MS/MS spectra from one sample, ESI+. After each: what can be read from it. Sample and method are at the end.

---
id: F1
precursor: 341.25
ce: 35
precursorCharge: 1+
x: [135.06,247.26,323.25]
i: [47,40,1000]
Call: Best ion formula, uncertain: C23H33O2+. This spectrum alone may not be enough to confirm it. RT = 83.3 min

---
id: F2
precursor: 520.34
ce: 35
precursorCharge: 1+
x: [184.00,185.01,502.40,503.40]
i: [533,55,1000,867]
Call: Best ion formula, uncertain: C26H51NO7P+. This spectrum alone may not be enough to confirm it. RT = 83.4 min

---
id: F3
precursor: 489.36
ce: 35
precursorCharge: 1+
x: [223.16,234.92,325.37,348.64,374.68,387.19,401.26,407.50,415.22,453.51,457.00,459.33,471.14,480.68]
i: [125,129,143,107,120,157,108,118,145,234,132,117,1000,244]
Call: Best ion formula, uncertain: C30H49O5+. This spectrum alone may not be enough to confirm it. RT = 83.7 min

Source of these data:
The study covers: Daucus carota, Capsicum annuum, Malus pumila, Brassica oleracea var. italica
Acquired on: LTQ-FT (Thermo Fisher Scientific)
Sample metadata: tissue: fruit; isolate: KDRI2022_SE62_KP015; organism: Fragaria x ananassa
Title: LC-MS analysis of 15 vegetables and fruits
